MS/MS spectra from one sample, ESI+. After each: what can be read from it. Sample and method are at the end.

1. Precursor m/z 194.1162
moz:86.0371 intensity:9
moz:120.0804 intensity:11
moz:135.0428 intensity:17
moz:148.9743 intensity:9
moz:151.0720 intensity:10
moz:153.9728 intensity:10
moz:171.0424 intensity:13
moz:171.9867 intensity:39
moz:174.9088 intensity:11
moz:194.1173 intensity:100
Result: Precursor loses C3H9N to 135.0428. Ion formula probably C11H16NO2+. This scan alone may not settle the call. Elutes at 207 s.

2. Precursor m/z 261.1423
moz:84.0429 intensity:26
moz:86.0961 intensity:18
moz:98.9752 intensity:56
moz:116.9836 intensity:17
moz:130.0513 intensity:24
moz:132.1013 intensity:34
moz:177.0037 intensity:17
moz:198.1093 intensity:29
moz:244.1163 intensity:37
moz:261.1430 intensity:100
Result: Ion formula probably C11H21N2O5+. This scan alone may not settle the call. Elutes at 198 s.

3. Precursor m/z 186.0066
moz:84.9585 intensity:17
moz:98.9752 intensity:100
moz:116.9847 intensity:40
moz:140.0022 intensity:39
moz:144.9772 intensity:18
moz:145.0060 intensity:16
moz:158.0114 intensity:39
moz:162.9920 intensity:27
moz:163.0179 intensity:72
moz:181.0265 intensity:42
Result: Likely calcium adduct ion: CaC6H7N2ONa+. This scan alone may not settle the call. Elutes at 179 s.

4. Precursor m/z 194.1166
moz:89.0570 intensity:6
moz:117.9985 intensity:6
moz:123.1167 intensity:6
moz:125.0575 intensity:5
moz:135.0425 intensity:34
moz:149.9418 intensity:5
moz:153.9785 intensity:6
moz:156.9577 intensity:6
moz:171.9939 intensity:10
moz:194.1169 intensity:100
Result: Precursor loses C3H9N to 135.0425. Assigned ions: 135.0425 C8H7O2+, 123.1167 C9H15+. Ion formula probably C11H16NO2+. Elutes at 197 s.

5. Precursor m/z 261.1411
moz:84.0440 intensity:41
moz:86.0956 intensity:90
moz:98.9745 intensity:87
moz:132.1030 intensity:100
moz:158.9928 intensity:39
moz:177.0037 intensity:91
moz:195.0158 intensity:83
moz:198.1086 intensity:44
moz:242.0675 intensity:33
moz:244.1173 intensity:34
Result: No confident formula. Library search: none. Elutes at 195 s.

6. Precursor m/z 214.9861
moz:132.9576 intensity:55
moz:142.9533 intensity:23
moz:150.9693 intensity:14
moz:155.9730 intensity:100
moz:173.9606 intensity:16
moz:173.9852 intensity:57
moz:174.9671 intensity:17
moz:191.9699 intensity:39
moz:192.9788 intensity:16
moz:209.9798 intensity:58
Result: Likely inorganic or metal-containing ion. Elutes at 178 s.

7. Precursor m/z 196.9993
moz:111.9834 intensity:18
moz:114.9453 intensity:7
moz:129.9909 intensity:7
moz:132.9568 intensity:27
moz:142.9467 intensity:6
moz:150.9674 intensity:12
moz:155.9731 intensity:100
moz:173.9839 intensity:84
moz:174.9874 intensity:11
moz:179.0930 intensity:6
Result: Likely inorganic or metal-containing ion. Elutes at 177 s.

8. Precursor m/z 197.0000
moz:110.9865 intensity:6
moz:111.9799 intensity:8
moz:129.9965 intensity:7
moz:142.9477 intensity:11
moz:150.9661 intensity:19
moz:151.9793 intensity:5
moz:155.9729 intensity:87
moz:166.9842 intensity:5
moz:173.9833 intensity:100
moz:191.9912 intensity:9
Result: Likely inorganic or metal-containing ion. Elutes at 212 s.

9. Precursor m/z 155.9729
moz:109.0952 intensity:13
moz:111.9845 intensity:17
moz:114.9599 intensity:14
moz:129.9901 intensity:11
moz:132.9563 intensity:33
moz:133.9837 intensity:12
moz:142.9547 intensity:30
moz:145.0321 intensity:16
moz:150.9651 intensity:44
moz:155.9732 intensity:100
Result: Likely inorganic or metal-containing ion. Elutes at 207 s.

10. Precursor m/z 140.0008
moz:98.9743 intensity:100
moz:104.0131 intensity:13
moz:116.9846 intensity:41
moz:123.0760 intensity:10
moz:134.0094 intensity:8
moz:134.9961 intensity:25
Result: Ion formula probably C2H6NO4S+. Elutes at 212 s.

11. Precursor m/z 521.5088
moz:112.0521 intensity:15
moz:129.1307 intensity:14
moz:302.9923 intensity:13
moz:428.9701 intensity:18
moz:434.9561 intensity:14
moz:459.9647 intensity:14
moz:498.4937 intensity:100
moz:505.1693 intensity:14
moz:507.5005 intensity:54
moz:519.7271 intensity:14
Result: No confident formula. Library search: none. Elutes at 196 s.

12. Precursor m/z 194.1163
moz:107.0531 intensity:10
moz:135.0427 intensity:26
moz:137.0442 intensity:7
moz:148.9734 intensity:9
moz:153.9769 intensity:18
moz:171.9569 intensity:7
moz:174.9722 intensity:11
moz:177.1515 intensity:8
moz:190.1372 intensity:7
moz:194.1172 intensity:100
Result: Precursor loses C3H9N to 135.0427. Ion formula probably C11H16NO2+. Elutes at 178 s.

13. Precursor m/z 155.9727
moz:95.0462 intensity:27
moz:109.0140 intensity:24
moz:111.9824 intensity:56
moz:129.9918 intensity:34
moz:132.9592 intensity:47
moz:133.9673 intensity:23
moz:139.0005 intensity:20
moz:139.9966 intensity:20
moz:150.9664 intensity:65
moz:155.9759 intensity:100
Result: Likely inorganic or metal-containing ion. This scan alone may not settle the call. Elutes at 210 s.

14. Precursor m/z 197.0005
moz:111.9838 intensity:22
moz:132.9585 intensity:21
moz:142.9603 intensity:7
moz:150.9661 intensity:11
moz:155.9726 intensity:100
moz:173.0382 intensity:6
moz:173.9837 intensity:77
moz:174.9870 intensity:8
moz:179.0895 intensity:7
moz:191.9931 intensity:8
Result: Likely inorganic or metal-containing ion. Elutes at 210 s.

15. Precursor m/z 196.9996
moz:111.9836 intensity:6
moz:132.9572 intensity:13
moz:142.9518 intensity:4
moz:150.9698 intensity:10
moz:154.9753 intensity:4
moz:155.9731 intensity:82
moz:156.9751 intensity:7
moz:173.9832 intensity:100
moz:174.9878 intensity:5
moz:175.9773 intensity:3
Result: Likely inorganic or metal-containing ion. Elutes at 178 s.

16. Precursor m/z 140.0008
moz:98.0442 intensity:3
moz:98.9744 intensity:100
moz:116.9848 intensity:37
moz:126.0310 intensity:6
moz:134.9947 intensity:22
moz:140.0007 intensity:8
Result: Ion formula probably C2H6NO4S+. Elutes at 177 s.

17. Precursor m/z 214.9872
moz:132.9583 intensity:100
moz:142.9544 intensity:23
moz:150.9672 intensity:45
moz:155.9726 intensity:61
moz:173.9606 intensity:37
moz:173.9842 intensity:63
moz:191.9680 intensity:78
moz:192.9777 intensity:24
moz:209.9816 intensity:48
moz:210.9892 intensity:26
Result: Likely inorganic or metal-containing ion. Elutes at 177 s.

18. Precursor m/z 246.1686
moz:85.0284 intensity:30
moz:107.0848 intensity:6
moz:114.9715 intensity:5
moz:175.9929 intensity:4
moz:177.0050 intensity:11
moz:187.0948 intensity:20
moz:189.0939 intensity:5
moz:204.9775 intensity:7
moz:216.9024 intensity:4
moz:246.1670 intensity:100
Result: Precursor loses C3H9N to 187.0948. Fragments: 187.0948 C9H15O4+, 107.0848 C8H11+, 85.0284 C4H5O2+. Ion formula probably C12H24NO4+. Elutes at 208 s.

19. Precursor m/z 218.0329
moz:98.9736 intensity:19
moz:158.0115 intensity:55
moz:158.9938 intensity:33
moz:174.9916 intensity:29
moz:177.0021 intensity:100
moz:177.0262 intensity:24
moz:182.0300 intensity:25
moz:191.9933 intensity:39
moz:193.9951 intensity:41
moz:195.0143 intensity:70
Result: Precursor loses C2H4O2 to 158.0115. No confident formula. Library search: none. Elutes at 215 s.

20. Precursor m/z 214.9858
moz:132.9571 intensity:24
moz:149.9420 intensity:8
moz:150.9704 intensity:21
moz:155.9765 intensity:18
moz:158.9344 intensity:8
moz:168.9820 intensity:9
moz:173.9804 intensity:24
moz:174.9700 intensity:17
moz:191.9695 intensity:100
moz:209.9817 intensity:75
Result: Likely inorganic or metal-containing ion. Elutes at 207 s.

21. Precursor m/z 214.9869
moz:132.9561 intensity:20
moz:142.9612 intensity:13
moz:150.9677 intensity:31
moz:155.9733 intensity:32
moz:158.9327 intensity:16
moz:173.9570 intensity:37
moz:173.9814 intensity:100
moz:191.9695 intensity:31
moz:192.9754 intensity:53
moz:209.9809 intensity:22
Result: Likely inorganic or metal-containing ion. Elutes at 192 s.

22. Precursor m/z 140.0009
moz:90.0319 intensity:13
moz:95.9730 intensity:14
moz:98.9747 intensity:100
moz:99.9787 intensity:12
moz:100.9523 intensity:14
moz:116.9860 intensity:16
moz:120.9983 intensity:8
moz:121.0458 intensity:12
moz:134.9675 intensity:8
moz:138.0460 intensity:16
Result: Ion formula C2H6NO4S+; adduct and structure open. This scan alone may not settle the call. Elutes at 208 s.

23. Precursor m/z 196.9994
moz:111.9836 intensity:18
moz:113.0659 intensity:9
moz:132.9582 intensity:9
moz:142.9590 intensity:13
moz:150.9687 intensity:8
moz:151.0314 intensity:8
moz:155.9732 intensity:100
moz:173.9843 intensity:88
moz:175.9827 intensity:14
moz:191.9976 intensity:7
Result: Likely inorganic or metal-containing ion. Elutes at 213 s.

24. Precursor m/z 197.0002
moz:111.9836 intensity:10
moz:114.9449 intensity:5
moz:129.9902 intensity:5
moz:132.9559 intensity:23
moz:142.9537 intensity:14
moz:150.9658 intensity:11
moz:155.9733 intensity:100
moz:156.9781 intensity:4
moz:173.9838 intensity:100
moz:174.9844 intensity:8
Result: Likely inorganic or metal-containing ion. Elutes at 179 s.

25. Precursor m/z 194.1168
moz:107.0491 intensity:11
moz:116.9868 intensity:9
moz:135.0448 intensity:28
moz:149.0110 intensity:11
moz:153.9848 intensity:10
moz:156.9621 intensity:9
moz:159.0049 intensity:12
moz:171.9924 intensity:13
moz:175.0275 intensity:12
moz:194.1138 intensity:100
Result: No confident formula. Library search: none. Elutes at 177 s.

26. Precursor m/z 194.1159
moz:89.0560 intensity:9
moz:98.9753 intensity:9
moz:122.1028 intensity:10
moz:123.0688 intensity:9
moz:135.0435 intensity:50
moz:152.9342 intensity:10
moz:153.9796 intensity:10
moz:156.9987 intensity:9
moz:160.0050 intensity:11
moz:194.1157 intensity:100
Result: Ion formula probably C11H16NO2+. This scan alone may not settle the call. Elutes at 210 s.

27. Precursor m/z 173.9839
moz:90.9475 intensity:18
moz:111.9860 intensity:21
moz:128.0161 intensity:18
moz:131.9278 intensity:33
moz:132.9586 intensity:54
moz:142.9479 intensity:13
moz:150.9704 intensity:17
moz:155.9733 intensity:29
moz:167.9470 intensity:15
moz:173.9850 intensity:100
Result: Precursor loses H2O to 155.9733. Ion formula probably C5H4NO4S+. This scan alone may not settle the call. Elutes at 181 s.

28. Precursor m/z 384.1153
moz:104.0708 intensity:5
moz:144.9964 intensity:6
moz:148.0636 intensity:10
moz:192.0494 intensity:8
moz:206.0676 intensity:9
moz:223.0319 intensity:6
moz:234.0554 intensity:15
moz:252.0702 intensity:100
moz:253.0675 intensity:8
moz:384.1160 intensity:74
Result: Precursor loses C5H8O4 to 252.0702. [M+H]+ of C14H17N5O8, probably S-N6-succinyladenosine, O=C(O)CC(Nc1ncnc2c1ncn2C1OC(CO)C(O)C1O)C(=O)O. Likely class: Purine nucleosides. Elutes at 185 s.
Candidates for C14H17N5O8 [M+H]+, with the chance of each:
S-N6-succinyladenosine, O=C(O)CC(Nc1ncnc2c1ncn2C1OC(CO)C(O)C1O)C(=O)O, p=77%
something else, p=23%

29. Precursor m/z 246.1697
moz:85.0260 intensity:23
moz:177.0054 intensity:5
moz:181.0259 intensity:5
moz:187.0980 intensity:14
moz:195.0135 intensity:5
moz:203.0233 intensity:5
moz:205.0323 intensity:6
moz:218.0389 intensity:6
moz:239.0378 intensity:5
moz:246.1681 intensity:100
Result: Ion formula probably C12H24NO4+. Elutes at 209 s.

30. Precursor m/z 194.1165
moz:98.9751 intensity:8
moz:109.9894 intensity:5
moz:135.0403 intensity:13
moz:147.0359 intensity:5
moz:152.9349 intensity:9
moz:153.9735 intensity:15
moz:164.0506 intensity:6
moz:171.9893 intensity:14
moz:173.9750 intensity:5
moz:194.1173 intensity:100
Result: Ion formula probably C11H16NO2+. This scan alone may not settle the call. Elutes at 190 s.

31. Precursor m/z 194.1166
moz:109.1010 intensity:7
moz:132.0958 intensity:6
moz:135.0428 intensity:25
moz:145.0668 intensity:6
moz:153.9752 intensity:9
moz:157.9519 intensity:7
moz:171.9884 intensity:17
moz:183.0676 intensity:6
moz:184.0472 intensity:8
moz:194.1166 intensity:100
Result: Precursor loses C3H9N to 135.0428. Ion formula probably C11H16NO2+. Elutes at 199 s.

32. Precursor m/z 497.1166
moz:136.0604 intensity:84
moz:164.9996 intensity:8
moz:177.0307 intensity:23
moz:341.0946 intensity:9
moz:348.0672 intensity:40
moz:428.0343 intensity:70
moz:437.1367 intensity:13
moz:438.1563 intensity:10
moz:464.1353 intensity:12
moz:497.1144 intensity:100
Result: Ion C18H22N6O9P+, likely [M+H]+ of C18H21N6O9P; structure open. Elutes at 201 s.
Candidates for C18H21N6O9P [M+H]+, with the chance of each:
2-Amino-3-hydroxy-4-methylbenzoyl-AMP, Cc1ccc(C(=O)OP(=O)(O)OCC2OC(n3cnc4c(N)ncnc43)C(O)C2O)c(N)c1O, p=43%
Cc1ncc(COP(=O)(O)OC2C(CO)OC(n3cnc4c(N)ncnc43)C2O)c(C=O)c1O, p=8%
something else, p=49%

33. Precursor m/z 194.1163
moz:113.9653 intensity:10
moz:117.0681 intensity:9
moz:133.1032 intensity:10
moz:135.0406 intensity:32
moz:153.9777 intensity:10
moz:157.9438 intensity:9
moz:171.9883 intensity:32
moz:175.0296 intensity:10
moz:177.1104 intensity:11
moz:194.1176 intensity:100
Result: Ion formula C11H16NO2+; adduct and structure open. This scan alone may not settle the call. Elutes at 201 s.

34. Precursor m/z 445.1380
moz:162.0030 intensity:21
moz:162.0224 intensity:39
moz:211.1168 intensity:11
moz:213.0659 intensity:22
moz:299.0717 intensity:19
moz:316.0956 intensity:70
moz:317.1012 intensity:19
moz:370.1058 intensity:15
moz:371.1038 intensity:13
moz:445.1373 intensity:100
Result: Precursor loses C2H5NO2 to 370.1058, C5H7NO3 to 316.0956. No confident formula. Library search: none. Elutes at 211 s.

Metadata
Sample origin: Mus musculus
Acquired on: maXis
Health: autism spectrum disorder model
Title: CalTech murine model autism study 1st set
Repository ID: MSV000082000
